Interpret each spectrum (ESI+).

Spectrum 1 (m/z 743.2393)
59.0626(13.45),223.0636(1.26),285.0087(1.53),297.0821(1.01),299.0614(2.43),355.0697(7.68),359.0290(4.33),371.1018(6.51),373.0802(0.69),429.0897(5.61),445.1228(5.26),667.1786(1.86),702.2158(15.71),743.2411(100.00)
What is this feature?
Likely siloxane background ion. Confidence 0.95. Elutes at 284 s.

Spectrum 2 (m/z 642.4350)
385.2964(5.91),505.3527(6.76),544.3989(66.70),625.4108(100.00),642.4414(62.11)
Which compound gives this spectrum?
Formula candidates: C38H60NO7+ 0.48. Elutes at 295 s.

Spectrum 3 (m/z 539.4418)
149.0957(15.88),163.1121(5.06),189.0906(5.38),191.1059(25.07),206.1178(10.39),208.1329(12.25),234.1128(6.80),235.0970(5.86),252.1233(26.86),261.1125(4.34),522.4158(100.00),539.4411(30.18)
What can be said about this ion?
Tentative composition C31H59N2O5+. Confidence 0.56. Elutes at 296 s.
Peaks: 149.0957 C10H13O+ | 163.1121 C11H15O+ | 189.0906 C12H13O2+ | 191.1059 C12H15O2+ | 206.1178 C12H16NO2+ | 208.1329 C12H18NO2+ | 234.1128 C13H16NO3+ | 235.0970 C13H15O4+ | 252.1233 C13H18NO4+ | 261.1125 C15H17O4+ | 522.4158 C31H56NO5+ | 539.4411 C31H59N2O5+ (precursor)

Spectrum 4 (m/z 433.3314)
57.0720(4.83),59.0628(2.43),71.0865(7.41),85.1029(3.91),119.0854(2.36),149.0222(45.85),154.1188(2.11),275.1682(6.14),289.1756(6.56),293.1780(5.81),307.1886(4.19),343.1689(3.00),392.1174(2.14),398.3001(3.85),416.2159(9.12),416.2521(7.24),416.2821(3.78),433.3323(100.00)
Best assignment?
[M+H]+ of C27H44O4; a weak lead is CCCCCCCCCCOC(=O)c1ccccc1C(=O)OCCC(C)CC(C)(C)C or something close to it. Class: Benzene and substituted derivatives. This scan alone may not settle the call. Confidence 0.50. Elutes at 306 s.
Peaks: 71.0865 C5H11+ | 119.0854 C9H11+ | 149.0222 C8H5O3+ | 307.1886 C18H27O4+ | 433.3323 C27H45O4+ (precursor)

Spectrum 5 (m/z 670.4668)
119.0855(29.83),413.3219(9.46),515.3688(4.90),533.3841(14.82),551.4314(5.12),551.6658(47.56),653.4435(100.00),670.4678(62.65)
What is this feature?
C40H64NO7+; most likely C40H60O7 as [M+NH4]+. No structure assigned. Confidence 0.76. Elutes at 323 s.
Ranked candidates for C40H60O7 [M+NH4]+: CCCCCCCCCCCCCCCCCC(=O)OCC(O)C1OC(c2ccc(C)cc2)OC2COC(c3ccc(C)cc3)OC21 (0.30) | CCCCCCCCCCCCCCCCCC(=O)OCC(O)C1OC(c2ccc(C)c(C)c2)OC2COC(c3ccccc3)OC21 (in silico) (0.03) | CCCCCCCCCCCCCCCC(=O)OCC(O)C1OC(c2ccc(CC)cc2)OC2COC(c3ccc(CC)cc3)OC21 (in silico) (0.03) | none of these (0.64)
Peaks: 119.0855 C9H11+ | 413.3219 C24H45O5+ | 515.3688 C32H51O5+ | 533.3841 C32H53O6+ | 551.4314 C33H59O6+ | 653.4435 C40H61O7+ | 670.4678 C40H64NO7+ (precursor)

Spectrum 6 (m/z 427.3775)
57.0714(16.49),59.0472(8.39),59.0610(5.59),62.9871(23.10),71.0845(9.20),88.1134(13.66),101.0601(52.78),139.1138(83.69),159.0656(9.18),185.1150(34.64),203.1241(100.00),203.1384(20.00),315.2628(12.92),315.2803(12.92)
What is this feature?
Fragments with one fitting formula: 71.0845 C5H11+, 59.0610 C2H7N2+. Elutes at 326 s.

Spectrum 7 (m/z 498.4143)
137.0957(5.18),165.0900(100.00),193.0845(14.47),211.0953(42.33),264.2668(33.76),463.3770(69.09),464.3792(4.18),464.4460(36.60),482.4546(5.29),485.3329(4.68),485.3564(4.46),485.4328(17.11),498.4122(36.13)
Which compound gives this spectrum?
Composition C29H56NO5+; not identified further. This scan alone may not settle the call. Confidence 0.96. Elutes at 327 s.
Peaks: 137.0957 C9H13O+ | 165.0900 C10H13O2+ | 193.0845 C11H13O3+ | 211.0953 C11H15O4+ | 264.2668 C18H34N+ | 463.3770 C29H51O4+ | 498.4122 C29H56NO5+ (precursor)

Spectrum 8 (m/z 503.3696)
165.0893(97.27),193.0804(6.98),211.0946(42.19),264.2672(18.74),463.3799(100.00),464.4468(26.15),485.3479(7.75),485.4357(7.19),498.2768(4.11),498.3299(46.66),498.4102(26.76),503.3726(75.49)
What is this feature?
C29H52NaO5+; most likely C29H52O5 as [M+Na]+. No structure assigned. This ion alone may not settle the call. Confidence 0.87. Elutes at 327 s.
Peaks: 463.3799 C29H51O4+ | 503.3726 C29H52NaO5+ (precursor)

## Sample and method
Organism or sample type: Mus musculus
Run type: standard
Material: lipid standards
Method: QTOF positive mode
Data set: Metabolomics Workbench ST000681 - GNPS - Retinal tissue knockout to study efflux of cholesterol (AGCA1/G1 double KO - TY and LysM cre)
Tags: Metabolomics Workbench, ST000681, MS analysis
Repository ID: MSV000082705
